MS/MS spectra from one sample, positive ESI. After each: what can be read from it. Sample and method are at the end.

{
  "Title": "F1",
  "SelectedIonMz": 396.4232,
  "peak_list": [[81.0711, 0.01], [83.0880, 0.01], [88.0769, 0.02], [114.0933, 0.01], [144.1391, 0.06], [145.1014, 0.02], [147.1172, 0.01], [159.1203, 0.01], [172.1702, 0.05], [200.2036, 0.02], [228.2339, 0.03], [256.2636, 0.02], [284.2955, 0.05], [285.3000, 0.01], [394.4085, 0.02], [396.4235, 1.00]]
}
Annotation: [M+H]+ of C26H53NO; a weak lead is N-octyloctadecanamide, CCCCCCCCCCCCCCCCCC(=O)NCCCCCCCC or something close to it. Class: Fatty Acyls. RT 10.3 min.
Chance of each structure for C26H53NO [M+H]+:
  12% N-octyloctadecanamide, CCCCCCCCCCCCCCCCCC(=O)NCCCCCCCC
  12% N-hexadecyldecanamide, CCCCCCCCCCCCCCCCNC(=O)CCCCCCCCC
  7% 16-methyl-N-octylheptadecanamide, CCCCCCCCNC(=O)CCCCCCCCCCCCCCC(C)C
  4% N,N-dioctyldecanamide, CCCCCCCCCC(=O)N(CCCCCCCC)CCCCCCCC
  65% none of these

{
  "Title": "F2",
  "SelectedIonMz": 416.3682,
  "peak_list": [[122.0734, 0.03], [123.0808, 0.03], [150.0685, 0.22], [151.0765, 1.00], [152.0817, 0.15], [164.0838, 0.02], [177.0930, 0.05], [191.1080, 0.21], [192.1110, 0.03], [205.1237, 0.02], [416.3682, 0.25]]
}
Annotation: Candidate ion formulas, none certain: C26H46N3O+ 0.44. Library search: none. RT 10.3 min.

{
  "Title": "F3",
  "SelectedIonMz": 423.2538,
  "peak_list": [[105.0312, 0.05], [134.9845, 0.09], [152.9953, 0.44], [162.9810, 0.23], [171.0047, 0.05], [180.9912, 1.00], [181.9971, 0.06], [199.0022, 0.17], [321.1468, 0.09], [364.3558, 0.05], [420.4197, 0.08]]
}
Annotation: C20H40O7P+; most likely C20H39O7P as [M+H]+. No structure assigned. This scan alone may not settle the call. RT 10.4 min.
Chance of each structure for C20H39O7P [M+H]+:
  30% dibutyl 2-dibutoxyphosphorylbutanedioate, CCCCOC(=O)CC(C(=O)OCCCC)P(=O)(OCCCC)OCCCC
  11% (1,4-dioctoxy-1,4-dioxobutan-2-yl)phosphonic acid, CCCCCCCCOC(=O)CC(C(=O)OCCCCCCCC)P(=O)(O)O
  59% none of these

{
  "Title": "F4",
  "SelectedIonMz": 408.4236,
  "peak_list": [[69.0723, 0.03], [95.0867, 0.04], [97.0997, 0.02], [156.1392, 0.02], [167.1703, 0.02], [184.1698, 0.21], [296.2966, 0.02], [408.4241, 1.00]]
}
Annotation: Tentative composition C27H54NO+. RT 10.4 min.
Chance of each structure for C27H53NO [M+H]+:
  22% N-pentyldocos-11-enamide, CCCCCCCCCCC=CCCCCCCCCCC(=O)NCCCCC
  9% 1-(azacyclohexacos-1-yl)ethanone, CC(=O)N1CCCCCCCCCCCCCCCCCCCCCCCCC1
  5% azacyclooctacosan-2-one, O=C1CCCCCCCCCCCCCCCCCCCCCCCCCCN1
  64% none of these

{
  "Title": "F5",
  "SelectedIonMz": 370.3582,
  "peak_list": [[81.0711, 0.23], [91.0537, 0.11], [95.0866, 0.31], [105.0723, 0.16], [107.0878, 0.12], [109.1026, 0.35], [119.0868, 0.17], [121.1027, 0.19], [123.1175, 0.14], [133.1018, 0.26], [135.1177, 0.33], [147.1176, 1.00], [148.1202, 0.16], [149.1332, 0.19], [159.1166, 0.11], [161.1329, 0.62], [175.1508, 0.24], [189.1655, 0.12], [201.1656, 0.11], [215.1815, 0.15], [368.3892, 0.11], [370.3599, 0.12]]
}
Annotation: C27H45+; most likely C27H48O2 as [M+H-2H2O]+. No structure assigned. Class: Steroids and steroid derivatives. What was isolated is the M+1 isotope of that ion. RT 10.5 min.

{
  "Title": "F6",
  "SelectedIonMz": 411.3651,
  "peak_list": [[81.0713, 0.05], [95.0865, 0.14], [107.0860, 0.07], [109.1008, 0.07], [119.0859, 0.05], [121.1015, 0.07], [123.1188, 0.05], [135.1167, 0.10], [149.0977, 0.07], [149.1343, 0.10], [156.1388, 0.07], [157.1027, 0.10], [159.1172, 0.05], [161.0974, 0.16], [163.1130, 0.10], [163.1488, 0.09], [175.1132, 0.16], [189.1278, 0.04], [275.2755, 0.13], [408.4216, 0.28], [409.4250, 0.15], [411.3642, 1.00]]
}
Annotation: C29H47O+; most likely C29H46O as [M+H]+. No structure assigned. Class: Steroids and steroid derivatives. This scan alone may not settle the call. RT 10.5 min.
Chance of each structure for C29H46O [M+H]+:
  35% Stigmasta-4,6-dien-3-one, CCC(CCC(C)C1CCC2C3C=CC4=CC(=O)CCC4(C)C3CCC12C)C(C)C
  6% Stigmasta-3,5-dien-7-one, CCC(CCC(C)C1CCC2C3C(=O)C=C4C=CCCC4(C)C3CCC12C)C(C)C
  59% none of these

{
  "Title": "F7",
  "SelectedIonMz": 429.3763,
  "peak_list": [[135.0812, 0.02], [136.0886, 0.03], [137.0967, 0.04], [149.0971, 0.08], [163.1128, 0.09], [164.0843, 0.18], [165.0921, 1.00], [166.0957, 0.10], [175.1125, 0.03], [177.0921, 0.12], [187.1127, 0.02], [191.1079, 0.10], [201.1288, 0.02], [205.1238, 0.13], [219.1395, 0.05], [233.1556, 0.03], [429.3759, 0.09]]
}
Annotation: C29H49O2+; most likely C29H48O2 as [M+H]+. No structure assigned. Class: Prenol lipids. RT 10.6 min.
Chance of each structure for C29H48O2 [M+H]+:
  30% C=C(C)CCCC(C)CCCC(C)CCCC1(C)CCc2c(C)c(O)c(C)c(C)c2O1
  3% C=C(C)C(CCC(C)CCCC(C)C)CCC1(C)CCc2c(C)c(O)c(C)c(C)c2O1
  67% none of these

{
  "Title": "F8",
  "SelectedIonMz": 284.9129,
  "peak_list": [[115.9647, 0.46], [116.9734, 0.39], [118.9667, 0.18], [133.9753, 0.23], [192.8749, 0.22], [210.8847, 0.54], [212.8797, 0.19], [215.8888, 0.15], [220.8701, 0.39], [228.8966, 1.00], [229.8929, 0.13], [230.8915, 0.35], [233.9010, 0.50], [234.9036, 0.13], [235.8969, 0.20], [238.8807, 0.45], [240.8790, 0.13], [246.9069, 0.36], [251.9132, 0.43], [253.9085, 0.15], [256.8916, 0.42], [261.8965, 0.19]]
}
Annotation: Reads as inorganic or metal-containing ion. RT 10.8 min.

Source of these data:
Organism: Homo sapiens
Acquired on: maXis
Preparation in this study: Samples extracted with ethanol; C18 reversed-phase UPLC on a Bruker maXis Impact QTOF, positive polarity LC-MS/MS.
Material: feces
Clinical group: healthy late preterm infant
Method: C18 RP-UPLC maXis Impact positive mode
Accession: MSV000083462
